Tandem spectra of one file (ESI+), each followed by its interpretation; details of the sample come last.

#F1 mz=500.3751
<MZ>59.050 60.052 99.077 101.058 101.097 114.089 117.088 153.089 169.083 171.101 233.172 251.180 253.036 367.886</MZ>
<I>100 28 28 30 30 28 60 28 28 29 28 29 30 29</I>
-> Ion formula probably C24H54NO9+. This scan alone may not settle the call. Much of the strong signal is not assigned to this ion. Elutes at 25.4 min.

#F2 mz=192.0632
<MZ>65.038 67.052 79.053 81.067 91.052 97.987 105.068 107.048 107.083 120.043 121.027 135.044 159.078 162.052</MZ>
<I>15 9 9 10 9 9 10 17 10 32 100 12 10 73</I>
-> C10H10NO3+; most likely C10H9NO3 as [M+H]+. No structure assigned. This scan alone may not settle the call. Elutes at 25.3 min.
Peak assignments: 65.038 C5H5+; 79.053 C6H7+; 97.987 C3NO3+ loss of C7H10; 107.048 C7H7O+ loss of C3H3NO2; 120.043 C7H6NO+ loss of C3H4O2; 121.027 C7H5O2+ loss of C3H5NO; 135.044 C8H7O2+ loss of C2H3NO

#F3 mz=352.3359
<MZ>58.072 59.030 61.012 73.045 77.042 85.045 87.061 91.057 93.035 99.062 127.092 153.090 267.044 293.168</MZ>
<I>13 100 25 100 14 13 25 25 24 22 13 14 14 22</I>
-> Unassigned. Elutes at 25.6 min.

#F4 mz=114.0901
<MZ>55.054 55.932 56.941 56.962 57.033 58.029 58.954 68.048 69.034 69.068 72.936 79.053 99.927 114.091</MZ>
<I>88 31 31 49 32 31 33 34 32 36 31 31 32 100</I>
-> C6H12NO+; most likely C6H11NO as [M+H]+. No structure assigned. Elutes at 25.3 min.

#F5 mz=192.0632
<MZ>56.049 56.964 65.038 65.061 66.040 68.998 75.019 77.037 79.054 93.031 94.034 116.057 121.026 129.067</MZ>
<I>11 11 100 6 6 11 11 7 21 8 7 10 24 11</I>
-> Ion formula probably C10H10NO3+. Elutes at 25.6 min.
Peak assignments: 56.049 C3H6N+; 65.038 C5H5+; 77.037 C6H5+; 79.054 C6H7+

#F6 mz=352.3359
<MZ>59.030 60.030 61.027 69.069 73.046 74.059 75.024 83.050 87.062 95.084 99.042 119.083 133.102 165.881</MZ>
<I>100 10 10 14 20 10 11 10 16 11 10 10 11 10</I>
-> Fragments with one fitting formula: 95.084 C7H11+, 74.059 C3H8NO+, 69.069 C5H9+, 61.027 C2H5O2+. Elutes at 25.4 min.

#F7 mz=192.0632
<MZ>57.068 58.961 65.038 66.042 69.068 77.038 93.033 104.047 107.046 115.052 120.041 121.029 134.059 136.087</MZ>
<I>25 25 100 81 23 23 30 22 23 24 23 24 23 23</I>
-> Ion formula probably C10H10NO3+. This scan alone may not settle the call. Elutes at 25.4 min.

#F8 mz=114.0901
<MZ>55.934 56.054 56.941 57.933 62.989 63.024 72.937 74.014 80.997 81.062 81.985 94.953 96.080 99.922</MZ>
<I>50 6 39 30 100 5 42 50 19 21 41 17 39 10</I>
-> Composition C6H12NO+; not identified further. This scan alone may not settle the call. Much of the strong signal is not assigned to this ion. Elutes at 25.7 min.

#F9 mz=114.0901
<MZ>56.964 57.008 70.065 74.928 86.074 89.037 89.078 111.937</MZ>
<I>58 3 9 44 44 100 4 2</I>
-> Ion formula probably C6H12NO+. Much of the strong signal is not assigned to this ion. Elutes at 25.5 min.

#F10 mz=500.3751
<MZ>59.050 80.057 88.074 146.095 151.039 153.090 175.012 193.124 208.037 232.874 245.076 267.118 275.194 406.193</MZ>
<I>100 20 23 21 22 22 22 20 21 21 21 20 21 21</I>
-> Ion formula probably C24H54NO9+. This scan alone may not settle the call. Elutes at 25.5 min.

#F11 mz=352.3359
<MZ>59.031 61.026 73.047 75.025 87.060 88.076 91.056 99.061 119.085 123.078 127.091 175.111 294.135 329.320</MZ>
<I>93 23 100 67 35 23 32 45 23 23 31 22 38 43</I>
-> Fragments with one fitting formula: 119.085 C9H11+, 88.076 C4H10NO+. Elutes at 25.4 min.

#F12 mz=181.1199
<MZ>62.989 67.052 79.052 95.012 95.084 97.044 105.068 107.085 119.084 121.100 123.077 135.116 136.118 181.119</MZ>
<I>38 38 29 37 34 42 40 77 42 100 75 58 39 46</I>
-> Composition C11H17O2+; not identified further. Elutes at 25.8 min.

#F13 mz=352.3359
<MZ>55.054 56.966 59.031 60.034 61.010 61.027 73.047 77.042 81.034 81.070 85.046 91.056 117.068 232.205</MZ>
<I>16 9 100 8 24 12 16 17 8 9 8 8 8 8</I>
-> Fragments with one fitting formula: 81.070 C6H9+, 55.054 C4H7+. Elutes at 25.6 min.

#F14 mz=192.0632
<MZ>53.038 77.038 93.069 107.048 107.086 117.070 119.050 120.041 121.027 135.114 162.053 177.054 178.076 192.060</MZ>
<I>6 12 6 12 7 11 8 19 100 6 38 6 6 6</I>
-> Ion formula probably C10H10NO3+. Elutes at 25.6 min.
Peak assignments: 53.038 C4H5+; 77.038 C6H5+; 93.069 C7H9+ loss of C3HNO3; 107.048 C7H7O+ loss of C3H3NO2; 121.027 C7H5O2+ loss of C3H5NO; 162.053 C9H8NO2+ loss of CH2O

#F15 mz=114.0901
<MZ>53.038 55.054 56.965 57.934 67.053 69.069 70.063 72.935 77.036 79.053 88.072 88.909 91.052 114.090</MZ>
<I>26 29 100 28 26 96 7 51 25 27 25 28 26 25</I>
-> Ion formula probably C6H12NO+. Much of the strong signal is not assigned to this ion. Elutes at 25.6 min.

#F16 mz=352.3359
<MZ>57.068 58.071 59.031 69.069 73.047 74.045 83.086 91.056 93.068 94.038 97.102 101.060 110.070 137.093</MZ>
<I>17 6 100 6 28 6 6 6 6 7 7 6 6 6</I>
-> Fragments with one fitting formula: 110.070 C5H8N3+, 101.060 C5H9O2+, 83.086 C6H11+, 69.069 C5H9+. Elutes at 25.5 min.

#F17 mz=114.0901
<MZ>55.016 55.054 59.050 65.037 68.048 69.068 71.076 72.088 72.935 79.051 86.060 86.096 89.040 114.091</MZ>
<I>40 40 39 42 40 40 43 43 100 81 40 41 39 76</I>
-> Ion formula probably C6H12NO+. Elutes at 25.5 min.

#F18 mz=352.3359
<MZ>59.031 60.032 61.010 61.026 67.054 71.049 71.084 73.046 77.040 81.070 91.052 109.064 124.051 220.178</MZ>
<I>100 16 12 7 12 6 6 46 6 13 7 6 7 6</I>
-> Fragments with one fitting formula: 81.070 C6H9+, 71.084 C5H11+, 71.049 C4H7O+, 67.054 C5H7+. Elutes at 25.7 min.

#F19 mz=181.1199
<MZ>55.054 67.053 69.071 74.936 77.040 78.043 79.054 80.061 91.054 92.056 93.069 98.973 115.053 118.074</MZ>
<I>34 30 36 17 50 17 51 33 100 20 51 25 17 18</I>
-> Ion formula probably C11H17O2+. Elutes at 25.7 min.
Peak assignments: 55.054 C4H7+; 67.053 C5H7+; 79.054 C6H7+; 91.054 C7H7+ loss of C4H10O2; 93.069 C7H9+ loss of C4H8O2; 115.053 C9H7+ loss of C2H10O2

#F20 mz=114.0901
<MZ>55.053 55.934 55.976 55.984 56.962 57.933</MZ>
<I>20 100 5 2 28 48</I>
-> Reads as inorganic or metal-containing ion. Elutes at 25.4 min.

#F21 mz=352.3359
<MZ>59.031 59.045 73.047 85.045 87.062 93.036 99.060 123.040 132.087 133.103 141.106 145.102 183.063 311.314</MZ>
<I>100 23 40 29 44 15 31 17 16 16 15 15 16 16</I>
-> Unknown. Elutes at 25.5 min.

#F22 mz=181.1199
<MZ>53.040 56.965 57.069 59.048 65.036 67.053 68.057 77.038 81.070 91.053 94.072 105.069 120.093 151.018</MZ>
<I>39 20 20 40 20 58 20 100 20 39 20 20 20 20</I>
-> C11H17O2+; most likely C11H16O2 as [M+H]+. No structure assigned. Elutes at 25.8 min.
Peak assignments: 57.069 C4H9+; 59.048 C3H7O+; 67.053 C5H7+; 77.038 C6H5+; 81.070 C6H9+; 91.053 C7H7+ loss of C4H10O2; 105.069 C8H9+ loss of C3H8O2; 120.093 C9H12+•

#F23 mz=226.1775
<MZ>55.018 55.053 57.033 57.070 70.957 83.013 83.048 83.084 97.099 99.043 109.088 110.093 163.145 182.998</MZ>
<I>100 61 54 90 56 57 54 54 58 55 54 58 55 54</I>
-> Ion formula probably C13H24NO2+. Elutes at 25.5 min.
Peak assignments: 55.018 C3H3O+; 55.053 C4H7+; 57.033 C3H5O+; 57.070 C4H9+; 83.013 C4H3O2+; 83.048 C5H7O+; 83.084 C6H11+; 99.043 C5H7O2+

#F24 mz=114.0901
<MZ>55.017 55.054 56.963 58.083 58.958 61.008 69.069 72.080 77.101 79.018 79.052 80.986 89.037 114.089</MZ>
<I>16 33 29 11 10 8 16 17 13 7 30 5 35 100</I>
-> C6H12NO+; most likely C6H11NO as [M+H]+. No structure assigned. Elutes at 25.7 min.

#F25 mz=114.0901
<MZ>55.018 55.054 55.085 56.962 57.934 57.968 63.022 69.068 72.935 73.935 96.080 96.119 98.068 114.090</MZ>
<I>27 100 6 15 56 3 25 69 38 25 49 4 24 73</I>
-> Composition C6H12NO+; not identified further. This scan alone may not settle the call. Elutes at 25.4 min.
Peak assignments: 55.018 C3H3O+ loss of C3H9N; 55.054 C4H7+ loss of C2H5NO; 69.068 C5H9+ loss of CH3NO; 96.080 C6H10N+ loss of H2O; 114.090 C6H12NO+ precursor
Chance of each structure for C6H11NO [M+H]+: Caprolactam, OC1=NCCCCC1, p=19%; none of these, p=81%

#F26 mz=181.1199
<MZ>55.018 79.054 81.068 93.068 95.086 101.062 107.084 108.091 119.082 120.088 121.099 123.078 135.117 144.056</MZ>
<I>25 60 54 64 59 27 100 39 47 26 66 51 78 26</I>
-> Tentatively Dihydroactinidiolide, CC1(C)CCCC2(C)OC(=O)C=C12 (C11H16O2, [M+H]+). Elutes at 25.7 min.
Peak assignments: 55.018 C3H3O+; 79.054 C6H7+; 93.068 C7H9+ loss of C4H8O2; 95.086 C7H11+ loss of C4H6O2; 107.084 C8H11+ loss of C3H6O2; 121.099 C9H13+ loss of C2H4O2; 135.117 C10H15+ loss of CH2O2
Chance of each structure for C11H16O2 [M+H]+: Dihydroactinidiolide, CC1(C)CCCC2(C)OC(=O)C=C12, p=56%; none of these, p=44%

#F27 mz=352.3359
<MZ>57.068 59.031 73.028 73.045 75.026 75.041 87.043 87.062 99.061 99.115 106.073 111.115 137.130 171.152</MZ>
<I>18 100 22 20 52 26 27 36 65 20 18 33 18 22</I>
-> Fragments with one fitting formula: 111.115 C8H15+, 99.115 C7H15+, 87.043 C4H7O2+, 73.028 C3H5O2+. Elutes at 25.7 min.

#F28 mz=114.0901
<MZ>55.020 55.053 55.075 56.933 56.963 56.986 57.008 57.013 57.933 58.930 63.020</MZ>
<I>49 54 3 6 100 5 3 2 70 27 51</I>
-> Composition C6H12NO+; not identified further. This scan alone may not settle the call. Much of the strong signal is not assigned to this ion. Elutes at 25.6 min.

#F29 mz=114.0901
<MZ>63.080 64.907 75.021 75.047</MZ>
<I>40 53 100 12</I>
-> Composition C6H12NO+; not identified further. This scan alone may not settle the call. Much of the strong signal is not assigned to this ion. Elutes at 25.3 min.

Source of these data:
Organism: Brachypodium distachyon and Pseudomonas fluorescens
Mass spectrometer: 6520 Quadrupole Time-of-Flight LC/MS
Study design: Brachypodium distachyon was grown semihydroponically with or without Pseudomonas fluorescens SBW25 and with or without iron in the watering solution. The growth solution (exometabolome) was analysed to see how iron deprivation and the bacterium change exuded metabolites such as phytosiderophores.
Strain: Bd21 and SBW25
Material: plant growth solution
Study: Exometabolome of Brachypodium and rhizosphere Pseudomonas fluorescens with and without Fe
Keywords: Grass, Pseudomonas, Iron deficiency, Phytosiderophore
